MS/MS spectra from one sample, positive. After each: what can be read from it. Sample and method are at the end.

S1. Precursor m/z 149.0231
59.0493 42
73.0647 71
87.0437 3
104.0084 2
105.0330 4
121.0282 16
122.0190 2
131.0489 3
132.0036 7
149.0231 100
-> Best ion formula, uncertain: C8H5O3+. Possibly formed in the source. tR 284 s.

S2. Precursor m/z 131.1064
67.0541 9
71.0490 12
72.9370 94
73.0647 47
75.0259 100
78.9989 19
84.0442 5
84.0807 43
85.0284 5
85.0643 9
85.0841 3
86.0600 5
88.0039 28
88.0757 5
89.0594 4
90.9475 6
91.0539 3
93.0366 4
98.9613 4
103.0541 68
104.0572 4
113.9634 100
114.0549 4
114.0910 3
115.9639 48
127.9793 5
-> Low-mass fragments fit 88.0757 C4H10NO+, 86.0600 C4H8NO+, 84.0807 C5H10N+, 73.0647 C4H9O+, 71.0490 C4H7O+. Commonly read as 84.0807 (lysine or pipecolate immonium), though other structures fit. tR 283 s.

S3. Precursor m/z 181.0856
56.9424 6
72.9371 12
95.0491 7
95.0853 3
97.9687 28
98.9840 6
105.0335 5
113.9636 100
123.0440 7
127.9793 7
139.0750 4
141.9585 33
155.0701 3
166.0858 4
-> Composition C10H13O3+; not identified further. Some main peaks are unassigned, so the spectrum may be mixed. tR 281 s.

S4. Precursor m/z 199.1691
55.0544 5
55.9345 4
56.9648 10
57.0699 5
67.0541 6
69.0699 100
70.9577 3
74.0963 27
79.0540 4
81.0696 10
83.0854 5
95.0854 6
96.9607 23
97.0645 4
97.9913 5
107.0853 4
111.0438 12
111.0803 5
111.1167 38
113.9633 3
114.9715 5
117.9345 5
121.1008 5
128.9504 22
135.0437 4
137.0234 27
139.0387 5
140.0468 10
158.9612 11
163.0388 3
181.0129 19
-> Best ion formula, uncertain: C12H23O2+. A better scan would help confirm this. Some main peaks are unassigned, so the spectrum may be mixed. tR 280 s.

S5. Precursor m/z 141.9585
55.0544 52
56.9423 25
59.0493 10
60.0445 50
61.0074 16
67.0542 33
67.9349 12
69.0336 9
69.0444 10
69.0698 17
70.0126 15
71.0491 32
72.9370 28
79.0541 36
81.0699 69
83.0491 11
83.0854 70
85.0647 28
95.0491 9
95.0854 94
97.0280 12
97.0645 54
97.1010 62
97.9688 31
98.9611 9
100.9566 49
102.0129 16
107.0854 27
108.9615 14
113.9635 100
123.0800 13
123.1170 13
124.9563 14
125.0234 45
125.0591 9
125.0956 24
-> Reads as iron adduct ion (FeC3H4NO2+). tR 284 s.

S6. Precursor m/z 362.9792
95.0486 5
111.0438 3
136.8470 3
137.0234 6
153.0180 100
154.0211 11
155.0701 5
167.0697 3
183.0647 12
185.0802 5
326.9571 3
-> Ranked ion formulas (unconfirmed): C10H14KO8P2+ (77% of fragment height). tR 280 s.

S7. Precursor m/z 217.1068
55.0543 6 C4H7+
69.0699 19 C5H9+
83.0490 23 C5H7O+
83.0853 4 C6H11+
89.0594 6 C4H9O2+
101.0595 11 C5H9O2+
111.0439 48 C6H7O2+
111.1168 11 C8H15+
127.0750 4 C7H11O2+ (C3H6O3 lost)
129.0697 6
155.0701 100 C8H11O3+ (C2H6O2 lost)
156.0733 6
173.0807 80 C8H13O4+ (C2H4O lost)
174.0844 6
199.0964 8 C10H15O4+ (H2O lost)
217.1065 61 C10H17O5+ precursor
-> Tentatively Lactone G (AA-DEG), O=C1CCCCC(=O)OCCOCCO1 (C10H16O5, [M+H]+). tR 283 s.
Ranked candidates for C10H16O5 [M+H]+: Lactone G (AA-DEG), O=C1CCCCC(=O)OCCOCCO1, p=61%; other, p=39%

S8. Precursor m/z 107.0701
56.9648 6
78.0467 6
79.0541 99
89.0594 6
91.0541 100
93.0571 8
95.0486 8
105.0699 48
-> Composition C4H11O3+; not identified further. A better scan would help confirm this. Some main peaks are unassigned, so the spectrum may be mixed. tR 281 s.

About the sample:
Listed for the study as a whole: Aspergillaceae sp., Meruliaceae sp.
Instrument: Q Exactive Plus
Preparation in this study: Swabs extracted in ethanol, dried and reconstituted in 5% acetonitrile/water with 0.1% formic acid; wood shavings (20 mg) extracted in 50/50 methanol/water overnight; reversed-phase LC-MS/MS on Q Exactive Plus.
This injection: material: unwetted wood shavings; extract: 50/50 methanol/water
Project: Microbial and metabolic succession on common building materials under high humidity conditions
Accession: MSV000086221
